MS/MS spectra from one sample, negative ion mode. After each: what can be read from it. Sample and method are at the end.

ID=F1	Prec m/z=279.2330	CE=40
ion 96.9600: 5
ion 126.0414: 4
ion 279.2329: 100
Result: Tentative composition C18H31O2-. A better scan would help confirm this. Elutes at 206 s.

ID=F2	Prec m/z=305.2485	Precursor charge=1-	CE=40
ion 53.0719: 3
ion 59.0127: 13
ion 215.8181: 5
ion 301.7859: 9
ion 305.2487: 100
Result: Tentative composition C20H33O2-. Elutes at 208 s.

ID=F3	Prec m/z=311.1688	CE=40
ion 98.0235: 5
ion 125.0015: 2
ion 183.0116: 41 = C8H7O3S-
ion 184.0184: 4
ion 216.0112: 3
ion 223.2063: 6 = C15H27O- loss of C2O2S
ion 301.7859: 3
ion 311.1686: 100 = C17H27O3S- precursor
Result: Ion C17H27O3S-, likely [M-H]- of C17H28O3S; structure open. Likely class: Benzene and substituted derivatives. A better scan would help confirm this. Elutes at 211 s.
Ranked candidates for C17H28O3S [M-H]-: 4-undecan-3-ylbenzenesulfonic acid, CCCCCCCCC(CC)c1ccc(S(=O)(=O)O)cc1 (0.12); 4-undecan-6-ylbenzenesulfonic acid, CCCCCC(CCCCC)c1ccc(S(=O)(=O)O)cc1 (0.10); C11-LAS, CCCCCCC(CCCC)c1ccc(S(=O)(=O)O)cc1 (0.06); 4-undecan-2-ylbenzenesulfonic acid, CCCCCCCCCC(C)c1ccc(S(=O)(=O)O)cc1 (0.06); none of these (0.66)

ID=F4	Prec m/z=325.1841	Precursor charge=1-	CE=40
ion 56.0681: 5
ion 61.9872: 6
ion 143.9341: 4
ion 183.0114: 44 = C8H7O3S-
ion 197.0273: 6 = C9H9O3S-
ion 301.7831: 7
ion 325.1846: 100 = C18H29O3S- precursor
Result: Tentative composition C18H29O3S-. Elutes at 207 s.

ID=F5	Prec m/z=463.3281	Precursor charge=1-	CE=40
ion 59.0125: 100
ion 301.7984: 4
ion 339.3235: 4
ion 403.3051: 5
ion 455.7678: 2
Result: Tentative composition C24H47O8-. A better scan would help confirm this. Elutes at 209 s.

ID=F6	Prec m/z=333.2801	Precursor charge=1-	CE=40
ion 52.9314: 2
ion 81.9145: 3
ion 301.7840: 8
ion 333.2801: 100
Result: Tentative composition C22H37O2-. Elutes at 207 s.

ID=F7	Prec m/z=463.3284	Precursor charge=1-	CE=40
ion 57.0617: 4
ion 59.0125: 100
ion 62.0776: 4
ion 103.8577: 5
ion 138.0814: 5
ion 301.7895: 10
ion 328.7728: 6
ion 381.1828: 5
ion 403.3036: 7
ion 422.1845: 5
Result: Tentative composition C24H47O8-. A better scan would help confirm this. Elutes at 205 s.

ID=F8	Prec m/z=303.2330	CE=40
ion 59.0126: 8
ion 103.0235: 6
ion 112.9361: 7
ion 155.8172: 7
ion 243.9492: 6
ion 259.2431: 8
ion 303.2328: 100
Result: Ion C20H31O2-, likely [M-H]- of C20H32O2; structure open. Elutes at 205 s.

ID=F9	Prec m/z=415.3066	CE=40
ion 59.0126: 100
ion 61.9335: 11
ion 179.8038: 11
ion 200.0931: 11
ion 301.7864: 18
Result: Tentative composition C23H43O6-. A better scan would help confirm this. Elutes at 208 s.

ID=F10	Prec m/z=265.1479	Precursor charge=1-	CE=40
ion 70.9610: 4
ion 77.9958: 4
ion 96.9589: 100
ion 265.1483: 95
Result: Tentative composition C12H25O4S-. Elutes at 206 s.

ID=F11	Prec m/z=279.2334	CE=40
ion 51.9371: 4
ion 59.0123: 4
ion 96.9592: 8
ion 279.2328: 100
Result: Tentative composition C18H31O2-. Elutes at 211 s.

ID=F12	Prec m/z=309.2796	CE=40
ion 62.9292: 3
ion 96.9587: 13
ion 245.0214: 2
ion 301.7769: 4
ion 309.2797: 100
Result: Tentative composition C20H37O2-. A better scan would help confirm this. Elutes at 212 s.

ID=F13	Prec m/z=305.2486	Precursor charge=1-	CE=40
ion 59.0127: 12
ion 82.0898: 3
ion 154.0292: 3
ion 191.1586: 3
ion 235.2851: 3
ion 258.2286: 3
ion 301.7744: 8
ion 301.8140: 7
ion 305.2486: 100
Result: Tentative composition C20H33O2-. A better scan would help confirm this. Elutes at 203 s.

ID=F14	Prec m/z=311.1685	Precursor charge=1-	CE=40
ion 69.0139: 4
ion 136.0149: 3
ion 183.0110: 43 = C8H7O3S-
ion 184.0194: 4
ion 301.7752: 5
ion 311.1685: 100 = C17H27O3S- precursor
Result: Ion C17H27O3S-, likely [M-H]- of C17H28O3S; structure open. A better scan would help confirm this. Elutes at 204 s.
Ranked candidates for C17H28O3S [M-H]-: 4-undecan-3-ylbenzenesulfonic acid, CCCCCCCCC(CC)c1ccc(S(=O)(=O)O)cc1 (0.12); 4-undecan-6-ylbenzenesulfonic acid, CCCCCC(CCCCC)c1ccc(S(=O)(=O)O)cc1 (0.10); C11-LAS, CCCCCCC(CCCC)c1ccc(S(=O)(=O)O)cc1 (0.06); 4-undecan-2-ylbenzenesulfonic acid, CCCCCCCCCC(C)c1ccc(S(=O)(=O)O)cc1 (0.06); none of these (0.66)

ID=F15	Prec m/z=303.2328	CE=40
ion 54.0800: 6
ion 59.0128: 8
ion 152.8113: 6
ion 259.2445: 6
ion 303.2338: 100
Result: The ion is C20H31O2-. A better scan would help confirm this. Elutes at 211 s.

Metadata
Sample origin: Homo sapiens; Rickettsia parkeri
MS platform: Thermo Q Exactive HF hybrid Orbitrap
Study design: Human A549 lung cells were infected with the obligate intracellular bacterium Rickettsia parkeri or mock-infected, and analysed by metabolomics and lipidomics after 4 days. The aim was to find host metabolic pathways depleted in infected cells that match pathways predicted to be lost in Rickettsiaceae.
Run details: material: A549 cells; treatment: Rickettsia parkeri infection; strain: A549; time: 4 days
Project: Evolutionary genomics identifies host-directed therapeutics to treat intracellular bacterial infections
